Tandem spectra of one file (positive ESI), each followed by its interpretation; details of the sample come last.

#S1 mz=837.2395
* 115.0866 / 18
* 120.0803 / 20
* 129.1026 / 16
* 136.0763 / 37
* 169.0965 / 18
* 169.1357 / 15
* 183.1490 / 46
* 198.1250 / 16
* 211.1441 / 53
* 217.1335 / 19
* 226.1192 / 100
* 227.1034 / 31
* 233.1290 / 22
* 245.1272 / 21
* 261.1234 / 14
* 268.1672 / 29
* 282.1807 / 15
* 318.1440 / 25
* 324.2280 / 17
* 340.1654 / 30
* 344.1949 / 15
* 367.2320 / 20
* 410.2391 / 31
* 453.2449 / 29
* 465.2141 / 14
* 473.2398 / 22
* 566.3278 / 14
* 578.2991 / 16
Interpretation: Fragments with one fitting formula: 136.0763 C8H10NO+, 120.0803 C8H10N+, 115.0866 C5H11N2O+. Often a marker: 136.0763 (tyrosine immonium), 120.0803 (phenylalanine immonium); isomers are possible. Retention 4.7 min.

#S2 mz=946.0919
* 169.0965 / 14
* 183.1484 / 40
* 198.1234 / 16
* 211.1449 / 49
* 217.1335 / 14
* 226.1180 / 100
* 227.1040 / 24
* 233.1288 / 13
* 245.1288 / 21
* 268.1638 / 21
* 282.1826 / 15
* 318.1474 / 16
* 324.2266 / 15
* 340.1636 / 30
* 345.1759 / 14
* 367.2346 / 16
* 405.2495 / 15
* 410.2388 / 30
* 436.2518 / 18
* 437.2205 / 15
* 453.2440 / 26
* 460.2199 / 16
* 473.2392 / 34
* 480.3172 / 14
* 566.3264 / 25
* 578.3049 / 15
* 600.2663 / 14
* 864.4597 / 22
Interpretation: Unknown. Retention 4.9 min.

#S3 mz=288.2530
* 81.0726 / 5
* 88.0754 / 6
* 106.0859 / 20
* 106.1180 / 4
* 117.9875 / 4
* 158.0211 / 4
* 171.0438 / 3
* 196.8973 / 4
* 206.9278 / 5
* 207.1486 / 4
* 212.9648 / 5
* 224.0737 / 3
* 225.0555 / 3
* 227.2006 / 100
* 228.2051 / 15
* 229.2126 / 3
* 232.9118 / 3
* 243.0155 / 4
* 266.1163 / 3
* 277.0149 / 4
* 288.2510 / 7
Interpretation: [M+H]+ of C16H33NO3; probably Lauryl diethanolamide, CCCCCCCCCCCC(=O)N(CCO)CCO or a near isomer. This scan alone may not settle the call. (p = 0.76). Retention 5.6 min.
Fragment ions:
  m/z 88.0754 C4H10NO+
  m/z 106.0859 C4H12NO2+
  m/z 227.2006 C14H27O2+ (loss of C2H7NO)
  m/z 288.2510 C16H34NO3+ precursor
Structure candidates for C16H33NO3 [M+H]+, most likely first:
  Lauryl diethanolamide, CCCCCCCCCCCC(=O)N(CCO)CCO, p=0.39
  other, p=0.61

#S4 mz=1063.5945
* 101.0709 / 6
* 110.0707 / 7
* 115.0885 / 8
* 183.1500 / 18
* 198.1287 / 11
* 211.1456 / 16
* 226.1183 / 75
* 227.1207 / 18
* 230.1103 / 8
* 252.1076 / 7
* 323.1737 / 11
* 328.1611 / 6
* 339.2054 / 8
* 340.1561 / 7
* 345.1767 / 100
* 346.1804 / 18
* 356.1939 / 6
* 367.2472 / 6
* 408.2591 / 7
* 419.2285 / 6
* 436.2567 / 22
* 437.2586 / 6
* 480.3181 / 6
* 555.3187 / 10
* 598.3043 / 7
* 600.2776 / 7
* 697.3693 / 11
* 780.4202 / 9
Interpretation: Fragments with one fitting formula: 110.0707 C5H8N3+, 101.0709 C4H9N2O+. Retention 4.8 min.

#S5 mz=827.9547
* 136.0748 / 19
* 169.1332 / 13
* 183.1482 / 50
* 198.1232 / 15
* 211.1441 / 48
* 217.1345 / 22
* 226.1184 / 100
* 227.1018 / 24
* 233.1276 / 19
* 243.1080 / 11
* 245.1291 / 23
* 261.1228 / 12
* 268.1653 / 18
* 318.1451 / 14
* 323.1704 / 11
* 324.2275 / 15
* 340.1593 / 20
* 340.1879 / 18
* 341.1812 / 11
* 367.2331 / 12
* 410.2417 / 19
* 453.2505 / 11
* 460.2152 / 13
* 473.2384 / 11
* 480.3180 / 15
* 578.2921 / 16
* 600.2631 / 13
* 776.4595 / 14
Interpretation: Not annotated. Retention 4.9 min.

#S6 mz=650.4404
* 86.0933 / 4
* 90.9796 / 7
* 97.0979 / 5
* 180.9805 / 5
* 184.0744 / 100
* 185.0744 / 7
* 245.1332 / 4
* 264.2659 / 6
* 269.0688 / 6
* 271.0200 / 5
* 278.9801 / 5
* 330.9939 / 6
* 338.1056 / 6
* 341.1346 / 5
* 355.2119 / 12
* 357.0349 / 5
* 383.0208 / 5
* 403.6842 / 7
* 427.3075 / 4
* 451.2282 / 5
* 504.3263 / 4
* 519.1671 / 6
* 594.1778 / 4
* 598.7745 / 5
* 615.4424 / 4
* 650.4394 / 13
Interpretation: Ion C33H65NO9P+, likely [M+H]+ of C33H64NO9P; structure open. Class: Glycerophospholipids. (p = 0.76). Retention 7.6 min.
Fragment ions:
  m/z 184.0744 C5H15NO4P+
  m/z 245.1332 C19H17+
  m/z 355.2119 C19H31O6+
  m/z 427.3075 C24H43O6+
  m/z 650.4394 C33H65NO9P+ precursor

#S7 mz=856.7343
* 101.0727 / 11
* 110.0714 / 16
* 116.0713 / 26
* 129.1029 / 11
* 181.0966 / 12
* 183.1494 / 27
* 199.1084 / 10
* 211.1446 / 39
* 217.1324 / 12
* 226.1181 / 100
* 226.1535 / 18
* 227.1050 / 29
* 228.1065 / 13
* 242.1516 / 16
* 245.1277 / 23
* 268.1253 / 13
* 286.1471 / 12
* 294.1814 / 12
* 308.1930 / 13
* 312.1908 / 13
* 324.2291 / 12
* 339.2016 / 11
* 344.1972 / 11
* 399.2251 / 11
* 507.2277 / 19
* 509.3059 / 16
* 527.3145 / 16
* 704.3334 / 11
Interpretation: Fragments with one fitting formula: 129.1029 C6H13N2O+, 116.0713 C5H10NO2+, 110.0714 C5H8N3+. Often a marker: 110.0714 (histidine immonium); isomers are possible. Retention 4.9 min.

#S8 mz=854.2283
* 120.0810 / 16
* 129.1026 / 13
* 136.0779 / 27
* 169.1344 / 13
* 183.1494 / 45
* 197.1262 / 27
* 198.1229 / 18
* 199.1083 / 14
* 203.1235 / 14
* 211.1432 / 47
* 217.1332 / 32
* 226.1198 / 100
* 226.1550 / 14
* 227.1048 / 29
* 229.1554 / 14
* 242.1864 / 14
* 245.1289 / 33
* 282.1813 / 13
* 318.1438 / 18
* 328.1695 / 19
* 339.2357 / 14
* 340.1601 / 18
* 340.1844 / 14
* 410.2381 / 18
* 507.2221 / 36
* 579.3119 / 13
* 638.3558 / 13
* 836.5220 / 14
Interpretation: Fragments with one fitting formula: 169.1344 C9H17N2O+, 120.0810 C8H10N+. Often a marker: 120.0810 (phenylalanine immonium); isomers are possible. Retention 4.8 min.

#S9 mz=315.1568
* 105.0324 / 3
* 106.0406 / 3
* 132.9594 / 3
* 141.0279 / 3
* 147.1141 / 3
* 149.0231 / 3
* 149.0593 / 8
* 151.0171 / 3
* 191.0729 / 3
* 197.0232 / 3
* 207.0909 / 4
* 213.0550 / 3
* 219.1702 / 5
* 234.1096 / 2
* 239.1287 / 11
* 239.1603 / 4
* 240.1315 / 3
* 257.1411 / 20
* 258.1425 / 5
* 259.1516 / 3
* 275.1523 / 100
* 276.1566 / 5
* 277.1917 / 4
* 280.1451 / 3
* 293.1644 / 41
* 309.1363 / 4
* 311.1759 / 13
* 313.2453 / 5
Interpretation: Best ion formula, uncertain: C19H23O4+. The call may need more than this one scan. Much of the strong signal is not assigned to this ion. Retention 6.9 min.

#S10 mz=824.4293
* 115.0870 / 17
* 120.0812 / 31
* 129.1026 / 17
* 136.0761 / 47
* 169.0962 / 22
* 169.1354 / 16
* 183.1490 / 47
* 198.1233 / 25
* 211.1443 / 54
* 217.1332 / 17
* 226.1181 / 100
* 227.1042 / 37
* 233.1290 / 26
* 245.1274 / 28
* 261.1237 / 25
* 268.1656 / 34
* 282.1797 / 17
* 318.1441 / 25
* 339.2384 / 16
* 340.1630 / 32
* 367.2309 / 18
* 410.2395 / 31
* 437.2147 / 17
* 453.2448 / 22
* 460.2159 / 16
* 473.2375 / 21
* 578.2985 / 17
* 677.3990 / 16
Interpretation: Fragments with one fitting formula: 120.0812 C8H10N+, 115.0870 C5H11N2O+. Often a marker: 120.0812 (phenylalanine immonium); isomers are possible. Retention 4.8 min.

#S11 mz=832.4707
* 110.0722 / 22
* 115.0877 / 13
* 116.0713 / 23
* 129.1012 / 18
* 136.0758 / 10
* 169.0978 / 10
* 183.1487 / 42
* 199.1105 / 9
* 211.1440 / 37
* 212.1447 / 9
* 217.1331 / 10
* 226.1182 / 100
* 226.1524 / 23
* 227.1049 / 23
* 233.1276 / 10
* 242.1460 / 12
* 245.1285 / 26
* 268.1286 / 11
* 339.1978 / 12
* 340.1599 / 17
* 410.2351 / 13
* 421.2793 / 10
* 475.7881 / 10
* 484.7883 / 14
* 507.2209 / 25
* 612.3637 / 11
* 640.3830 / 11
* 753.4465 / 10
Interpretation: Fragments with one fitting formula: 116.0713 C5H10NO2+, 115.0877 C5H11N2O+. Retention 4.8 min.

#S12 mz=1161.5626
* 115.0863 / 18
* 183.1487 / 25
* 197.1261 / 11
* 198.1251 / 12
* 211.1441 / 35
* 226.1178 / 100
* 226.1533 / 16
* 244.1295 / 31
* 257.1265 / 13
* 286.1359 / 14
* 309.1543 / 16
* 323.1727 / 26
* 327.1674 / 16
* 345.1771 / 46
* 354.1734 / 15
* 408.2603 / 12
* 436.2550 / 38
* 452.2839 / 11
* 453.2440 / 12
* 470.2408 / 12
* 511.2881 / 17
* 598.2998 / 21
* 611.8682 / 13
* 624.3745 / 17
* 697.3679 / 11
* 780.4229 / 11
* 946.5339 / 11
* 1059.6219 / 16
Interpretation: Fragments with one fitting formula: 115.0863 C5H11N2O+. Retention 5.1 min.

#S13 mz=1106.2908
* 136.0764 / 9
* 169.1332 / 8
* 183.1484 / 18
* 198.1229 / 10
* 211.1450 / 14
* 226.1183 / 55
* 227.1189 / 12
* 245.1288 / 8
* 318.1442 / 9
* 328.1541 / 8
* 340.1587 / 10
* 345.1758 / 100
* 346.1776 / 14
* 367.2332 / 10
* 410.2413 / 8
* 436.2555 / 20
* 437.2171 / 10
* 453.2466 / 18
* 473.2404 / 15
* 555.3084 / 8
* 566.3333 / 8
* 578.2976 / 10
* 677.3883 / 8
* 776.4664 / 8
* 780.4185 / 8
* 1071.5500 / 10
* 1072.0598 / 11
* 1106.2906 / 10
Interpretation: Fragments with one fitting formula: 136.0764 C8H10NO+. Retention 4.7 min.

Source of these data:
Source: Homo sapiens
Instrument: maXis
Sample metadata: method: positive ESI, C18 RP-UPLC, maXis Impact, 10 uL injection; clinical group: healthy; material: breast milk; extract: methanol-water (4:1)
